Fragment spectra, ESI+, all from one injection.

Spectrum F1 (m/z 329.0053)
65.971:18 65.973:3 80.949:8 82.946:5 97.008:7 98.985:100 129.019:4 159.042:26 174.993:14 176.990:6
Ion formula probably C9H19Cl3O4P+. What was isolated is the M+2 isotope of that ion. It comes off at 200 s. Energy setting: 27.5.

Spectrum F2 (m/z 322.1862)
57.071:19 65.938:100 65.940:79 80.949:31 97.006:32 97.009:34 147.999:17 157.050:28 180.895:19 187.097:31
No confident formula. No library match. It comes off at 201 s. Energy setting: 27.5.

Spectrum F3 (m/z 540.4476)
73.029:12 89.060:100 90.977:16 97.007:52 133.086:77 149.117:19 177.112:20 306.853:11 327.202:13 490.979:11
Tentatively CCCCCCCCCCCCCCOCCOCCOCCOCCOCCOCCOCCO or a related isomer (C28H58O8, [M+NH4]+). Class: Organooxygen compounds. This scan alone may not settle the call. Estimated probability 0.53. It comes off at 201 s. Energy setting: 27.5.
Peak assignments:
73.029 = C3H5O2+
149.117 = C7H17O3+
327.202 = C14H31O8+
Chance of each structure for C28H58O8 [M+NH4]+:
CCCCCCCCCCCCCCOCCOCCOCCOCCOCCOCCOCCO 0.53
something else 0.47

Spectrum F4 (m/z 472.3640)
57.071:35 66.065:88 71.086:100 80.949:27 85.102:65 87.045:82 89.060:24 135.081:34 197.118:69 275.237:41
Ion formula probably C26H50NO6+. The call may need more than this one scan. Estimated probability 0.56. It comes off at 203 s. Energy setting: 27.5.
Peak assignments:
57.071 = C4H9+
71.086 = C5H11+
85.102 = C6H13+
87.045 = C4H7O2+
135.081 = C9H11O+
197.118 = C11H17O3+

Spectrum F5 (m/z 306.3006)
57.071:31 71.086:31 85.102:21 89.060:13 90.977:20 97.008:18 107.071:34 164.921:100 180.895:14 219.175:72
Ion C17H40NO3+, likely [M+NH4]+ of C17H36O3; structure open. Much of the strong signal is not assigned to this ion. It comes off at 204 s. Energy setting: 27.5.

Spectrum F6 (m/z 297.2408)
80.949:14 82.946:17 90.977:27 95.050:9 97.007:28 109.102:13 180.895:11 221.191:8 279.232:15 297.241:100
Ion formula C16H34NaO3+; adduct and structure open. Another ion of the same compound would help confirm this. It comes off at 204 s. Energy setting: 27.5.

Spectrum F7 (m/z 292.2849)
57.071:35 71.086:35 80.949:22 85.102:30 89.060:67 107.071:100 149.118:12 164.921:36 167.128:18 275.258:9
Ion C16H38NO3+, likely [M+NH4]+ of C16H34O3; structure open. Class: Organooxygen compounds. Estimated probability 0.85. It comes off at 205 s. Energy setting: 27.5.
Peak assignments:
57.071 = C4H9+
71.086 = C5H11+
85.102 = C6H13+
107.071 = C4H11O3+
149.118 = C7H17O3+
275.258 = C16H35O3+
Chance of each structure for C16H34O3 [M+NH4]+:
2-(2-dodecoxyethoxy)ethanol, CCCCCCCCCCCCOCCOCCO 0.48
something else 0.52

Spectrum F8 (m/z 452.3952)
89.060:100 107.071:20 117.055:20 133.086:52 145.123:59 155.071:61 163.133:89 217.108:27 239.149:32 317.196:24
Ion C24H54NO6+, likely [M+NH4]+ of C24H50O6; structure open. Estimated probability 0.78. The spectrum may be mixed. It comes off at 206 s. Energy setting: 27.5.
Peak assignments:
107.071 = C4H11O3+
117.055 = C5H9O3+
145.123 = C8H17O2+
155.071 = C8H11O3+
163.133 = C8H19O3+
239.149 = C10H23O6+
Chance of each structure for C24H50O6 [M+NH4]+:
CCCCCCCCCCCCCCOCCOCCOCCOCCOCCO 0.19
CCCCCCCCCCOCCOCCOCCOCCOCCOCCCC 0.09
something else 0.72

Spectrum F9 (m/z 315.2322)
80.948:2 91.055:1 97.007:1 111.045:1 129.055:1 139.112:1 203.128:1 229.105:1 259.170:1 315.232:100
Ion formula C21H31O2+; adduct and structure open. This scan alone may not settle the call. It comes off at 206 s. Energy setting: 27.5.

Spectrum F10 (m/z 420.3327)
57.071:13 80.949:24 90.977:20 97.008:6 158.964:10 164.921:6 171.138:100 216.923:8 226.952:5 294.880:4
[M+NH4]+ of C22H42O6; best candidate, uncertain: Triethylene glycol bis(2-ethylhexanoate), CCCCC(CC)C(=O)OCCOCCOCCOC(=O)C(CC)CCCC. This scan alone may not settle the call. Estimated probability 0.52. It comes off at 207 s. Energy setting: 27.5.
Peak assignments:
57.071 = C4H9+
171.138 = C10H19O2+
Chance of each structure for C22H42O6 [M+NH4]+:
Triethylene glycol bis(2-ethylhexanoate), CCCCC(CC)C(=O)OCCOCCOCCOC(=O)C(CC)CCCC 0.52
2-[2-(2-octanoyloxyethoxy)ethoxy]ethyl octanoate, CCCCCCCC(=O)OCCOCCOCCOC(=O)CCCCCCC 0.04
something else 0.44

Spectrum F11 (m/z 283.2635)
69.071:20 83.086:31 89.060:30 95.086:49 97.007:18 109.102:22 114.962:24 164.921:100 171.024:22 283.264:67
Ion C18H35O2+, likely [M+H]+ of C18H34O2; structure open. Estimated probability 0.90. It comes off at 207 s. Energy setting: 27.5.
Peak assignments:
69.071 = C5H9+
83.086 = C6H11+
95.086 = C7H11+
109.102 = C8H13+
283.264 = precursor

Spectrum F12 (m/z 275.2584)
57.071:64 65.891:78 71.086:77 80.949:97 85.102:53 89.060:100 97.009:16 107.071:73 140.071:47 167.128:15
Tentatively 2-(2-dodecoxyethoxy)ethanol, CCCCCCCCCCCCOCCOCCO or a related isomer (C16H34O3, [M+H]+). Class: Organooxygen compounds. Estimated probability 0.60. It comes off at 208 s. Energy setting: 27.5.
Peak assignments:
57.071 = C4H9+
71.086 = C5H11+
85.102 = C6H13+
107.071 = C4H11O3+
Chance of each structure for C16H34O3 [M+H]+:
2-(2-dodecoxyethoxy)ethanol, CCCCCCCCCCCCOCCOCCO 0.60
something else 0.40

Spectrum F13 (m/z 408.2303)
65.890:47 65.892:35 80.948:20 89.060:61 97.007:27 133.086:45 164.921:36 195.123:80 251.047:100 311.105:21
Small ions: 133.086 C6H13O3+, 89.060 C4H9O2+. No confident formula. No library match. The spectrum may be mixed. It comes off at 208 s. Energy setting: 27.5.

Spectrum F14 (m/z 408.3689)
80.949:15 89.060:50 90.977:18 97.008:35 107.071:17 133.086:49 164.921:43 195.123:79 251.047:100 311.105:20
Ion formula probably C22H50NO5+. Much of the strong signal is not assigned to this ion. The spectrum may be mixed. It comes off at 208 s. Energy setting: 27.5.

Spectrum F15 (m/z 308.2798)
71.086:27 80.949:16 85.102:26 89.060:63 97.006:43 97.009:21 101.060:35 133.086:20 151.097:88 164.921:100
Ion C16H38NO4+, likely [M+NH4]+ of C16H34O4; structure open. Class: Organooxygen compounds. Estimated probability 0.84. It comes off at 209 s. Energy setting: 27.5.
Peak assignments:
71.086 = C5H11+
85.102 = C6H13+
101.060 = C5H9O2+
151.097 = C6H15O4+
Chance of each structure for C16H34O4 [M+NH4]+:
2-[2-(2-decoxyethoxy)ethoxy]ethanol, CCCCCCCCCCOCCOCCOCCO 0.21
2-[2-(2-decan-2-yloxyethoxy)ethoxy]ethanol, CCCCCCCCC(C)OCCOCCOCCO 0.16
2-[2-[2-(3-methylnonoxy)ethoxy]ethoxy]ethanol, CCCCCCC(C)CCOCCOCCOCCO 0.03
2-[2-(2-decan-3-yloxyethoxy)ethoxy]ethanol, CCCCCCCC(CC)OCCOCCOCCO 0.03
something else 0.57

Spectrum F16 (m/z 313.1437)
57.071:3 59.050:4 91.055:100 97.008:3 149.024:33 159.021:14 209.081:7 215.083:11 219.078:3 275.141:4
Likely Benzyl butyl phthalate, CCCCOC(=O)c1ccccc1C(=O)OCc1ccccc1 or a close isomer (C19H20O4, [M+H]+). Class: Benzene and substituted derivatives. Estimated probability 0.83. It comes off at 210 s. Energy setting: 27.5.
Peak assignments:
59.050 = C3H7O+
91.055 = C7H7+
149.024 = C8H5O3+
209.081 = C11H13O4+
Chance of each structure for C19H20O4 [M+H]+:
Benzyl butyl phthalate, CCCCOC(=O)c1ccccc1C(=O)OCc1ccccc1 0.83
something else 0.17

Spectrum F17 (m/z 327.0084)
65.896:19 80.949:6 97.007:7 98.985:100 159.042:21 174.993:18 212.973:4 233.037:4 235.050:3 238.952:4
Ion formula probably C9H19Cl3O4P+. The spectrum may be mixed. It comes off at 210 s. Energy setting: 27.5.

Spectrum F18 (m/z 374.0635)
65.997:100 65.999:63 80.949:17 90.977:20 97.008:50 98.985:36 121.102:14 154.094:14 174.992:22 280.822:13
Reads as inorganic or metal-containing ion. This scan alone may not settle the call. Estimated probability 0.78. It comes off at 211 s. Energy setting: 27.5.

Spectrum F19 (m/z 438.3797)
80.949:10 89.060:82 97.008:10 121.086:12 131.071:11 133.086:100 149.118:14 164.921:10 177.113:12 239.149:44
Ion C23H52NO6+, likely [M+NH4]+ of C23H48O6; structure open. Class: Organooxygen compounds. Estimated probability 0.86. It comes off at 213 s. Energy setting: 27.5.
Peak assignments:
121.086 = C5H13O3+
131.071 = C6H11O3+
149.118 = C7H17O3+
239.149 = C10H23O6+
Chance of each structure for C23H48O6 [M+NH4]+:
2-[2-[2-[2-(2-tridecoxyethoxy)ethoxy]ethoxy]ethoxy]ethanol, CCCCCCCCCCCCCOCCOCCOCCOCCOCCO 0.13
CCCCCCCCCCCC(C)OCCOCCOCCOCCOCCO (in silico) 0.08
CCCCCCCC(CCCCC)OCCOCCOCCOCCOCCO 0.03
something else 0.76

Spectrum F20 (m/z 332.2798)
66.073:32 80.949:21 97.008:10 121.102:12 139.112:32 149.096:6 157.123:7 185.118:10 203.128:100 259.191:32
Likely Dibutyl sebacate, CCCCOC(=O)CCCCCCCCC(=O)OCCCC (C18H34O4, [M+NH4]+). Class: Fatty Acyls. Estimated probability 0.73. It comes off at 214 s. Energy setting: 27.5.
Peak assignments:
121.102 = C9H13+
139.112 = C9H15O+
149.096 = C10H13O+
157.123 = C9H17O2+ (*CCCCC(=O)OCCCC)
203.128 = C10H19O4+
259.191 = C14H27O4+ (*OC(=O)CCCCCCCCC(=O)OCCCC)
Chance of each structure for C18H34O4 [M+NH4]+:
Dibutyl sebacate, CCCCOC(=O)CCCCCCCCC(=O)OCCCC 0.73
1-O-butyl 10-O-(2-methylpropyl) decanedioate, CCCCOC(=O)CCCCCCCCC(=O)OCC(C)C 0.03
something else 0.24

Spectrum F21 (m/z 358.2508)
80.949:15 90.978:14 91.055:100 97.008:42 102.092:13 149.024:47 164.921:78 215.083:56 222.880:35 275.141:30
Small ions: 102.092 C5H12NO+, 91.055 C7H7+. No confident formula. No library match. The spectrum may be mixed. It comes off at 214 s. Energy setting: 27.5.

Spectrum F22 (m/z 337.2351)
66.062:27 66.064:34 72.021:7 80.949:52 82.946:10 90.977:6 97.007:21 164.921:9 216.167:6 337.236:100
Ion formula C18H34NaO4+; adduct and structure open. Another ion of the same compound would help confirm this. Much of the strong signal is not assigned to this ion. It comes off at 215 s. Energy setting: 27.5.

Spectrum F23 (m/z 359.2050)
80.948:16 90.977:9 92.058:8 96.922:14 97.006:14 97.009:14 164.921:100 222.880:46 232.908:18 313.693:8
No confident formula. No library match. It comes off at 215 s. Energy setting: 27.5.

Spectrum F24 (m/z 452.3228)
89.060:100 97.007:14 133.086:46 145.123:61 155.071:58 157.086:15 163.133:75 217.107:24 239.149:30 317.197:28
Likely Bis[2-(2-butoxyethoxy)ethyl] hexandioate, CCCCOCCOCCOC(=O)CCCCC(=O)OCCOCCOCCCC (C22H42O8, [M+NH4]+). Estimated probability 0.72. It comes off at 216 s. Energy setting: 27.5.
Peak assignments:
89.060 = C4H9O2+
133.086 = C6H13O3+
145.123 = C8H17O2+ (*CCOCCOCCCC)
155.071 = C8H11O3+
157.086 = C8H13O3+
163.133 = C8H19O3+ (*OCCOCCOCCCC)
217.107 = C10H17O5+
239.149 = C10H23O6+
Chance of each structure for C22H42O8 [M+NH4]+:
Bis[2-(2-butoxyethoxy)ethyl] hexandioate, CCCCOCCOCCOC(=O)CCCCC(=O)OCCOCCOCCCC 0.72
something else 0.28

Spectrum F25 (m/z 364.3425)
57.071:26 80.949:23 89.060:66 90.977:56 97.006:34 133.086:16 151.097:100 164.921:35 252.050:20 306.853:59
Tentatively 2-[2-(2-tetradecoxyethoxy)ethoxy]ethanol, CCCCCCCCCCCCCCOCCOCCOCCO or a related isomer (C20H42O4, [M+NH4]+). Much of the strong signal is not assigned to this ion. It comes off at 217 s. Energy setting: 27.5.

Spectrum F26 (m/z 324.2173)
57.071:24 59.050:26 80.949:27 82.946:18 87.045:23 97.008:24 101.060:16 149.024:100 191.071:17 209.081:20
Ion formula probably C18H30NO4+. Estimated probability 0.80. It comes off at 218 s. Energy setting: 27.5.
Peak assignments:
57.071 = C4H9+
59.050 = C3H7O+
87.045 = C4H7O2+
101.060 = C5H9O2+
149.024 = C8H5O3+
209.081 = C11H13O4+

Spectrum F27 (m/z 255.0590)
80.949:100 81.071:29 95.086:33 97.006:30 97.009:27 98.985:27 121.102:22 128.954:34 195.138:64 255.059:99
No confident formula. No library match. It comes off at 219 s. Energy setting: 27.5.

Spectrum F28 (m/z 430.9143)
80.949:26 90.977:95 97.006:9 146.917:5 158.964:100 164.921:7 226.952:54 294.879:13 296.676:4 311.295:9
Likely salt cluster ion: C6H6O12Na7+. Estimated probability 0.84. It comes off at 219 s. Energy setting: 27.5.

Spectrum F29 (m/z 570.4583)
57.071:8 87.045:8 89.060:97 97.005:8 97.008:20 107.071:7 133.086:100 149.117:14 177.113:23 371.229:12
Ion C29H64NO9+, likely [M+NH4]+ of C29H60O9; structure open. Class: Organooxygen compounds. Estimated probability 0.90. It comes off at 219 s. Energy setting: 27.5.
Peak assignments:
57.071 = C4H9+
87.045 = C4H7O2+
89.060 = C4H9O2+
107.071 = C4H11O3+
133.086 = C6H13O3+
149.117 = C7H17O3+
177.113 = C8H17O4+
371.229 = C16H35O9+
Chance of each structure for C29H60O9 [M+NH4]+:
CCCCCCCCCCCCCOCCOCCOCCOCCOCCOCCOCCOCCO 0.17
CCCCCCCCCCCC(C)OCCOCCOCCOCCOCCOCCOCCOCCO 0.10
CCCCCCCCCCOCCOCCOCCOCCOCCOCCOCCOCCOC(C)C 0.05
CC(C)CCCCCCCCCCOCCOCCOCCOCCOCCOCCOCCOCCO 0.03
something else 0.65

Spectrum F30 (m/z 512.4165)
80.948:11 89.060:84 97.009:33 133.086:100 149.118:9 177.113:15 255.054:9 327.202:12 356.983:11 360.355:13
Ion C26H58NO8+, likely [M+NH4]+ of C26H54O8; structure open. Class: Organooxygen compounds. This scan alone may not settle the call. Estimated probability 0.89. It comes off at 220 s. Energy setting: 27.5.
Peak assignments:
89.060 = C4H9O2+
133.086 = C6H13O3+
149.118 = C7H17O3+
177.113 = C8H17O4+
327.202 = C14H31O8+
Chance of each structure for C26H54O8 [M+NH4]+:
Dodecylheptaglycol, CCCCCCCCCCCCOCCOCCOCCOCCOCCOCCOCCO 0.29
CCCCCCCCCCC(C)OCCOCCOCCOCCOCCOCCOCCO (in silico) 0.04
something else 0.67

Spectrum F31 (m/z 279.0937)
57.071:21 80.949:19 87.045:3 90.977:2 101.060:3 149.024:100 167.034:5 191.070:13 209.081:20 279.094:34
Ion formula probably C18H16OP+. The call may need more than this one scan. Much of the strong signal is not assigned to this ion. The spectrum may be mixed. It comes off at 220 s. Energy setting: 27.5.

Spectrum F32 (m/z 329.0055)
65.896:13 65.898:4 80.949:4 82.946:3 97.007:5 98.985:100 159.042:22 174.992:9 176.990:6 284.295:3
Ion formula probably C9H19Cl3O4P+. What was isolated is the M+2 isotope of that ion. It comes off at 221 s. Energy setting: 27.5.

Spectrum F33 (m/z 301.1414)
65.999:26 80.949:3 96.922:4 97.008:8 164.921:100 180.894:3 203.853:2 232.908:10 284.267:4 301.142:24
Ion formula C16H22NaO4+; adduct and structure open. Another ion of the same compound would help confirm this. Much of the strong signal is not assigned to this ion. It comes off at 221 s. Energy setting: 27.5.

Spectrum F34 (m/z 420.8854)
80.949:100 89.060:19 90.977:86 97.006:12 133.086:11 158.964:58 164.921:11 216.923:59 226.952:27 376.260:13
Reads as inorganic or metal-containing ion. Estimated probability 0.80. It comes off at 223 s. Energy setting: 27.5.

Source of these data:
Source: Homo sapiens
Instrument: Thermo Q Exactive Orbitrap
Run details: time: day 19; extract: hexane phase; material: Adipocyte spheroids; method: hexane phase; reversed phase C18; positive mode; treatment: adipogenic differentiation cocktail; strain: TERT-hWA
Dataset: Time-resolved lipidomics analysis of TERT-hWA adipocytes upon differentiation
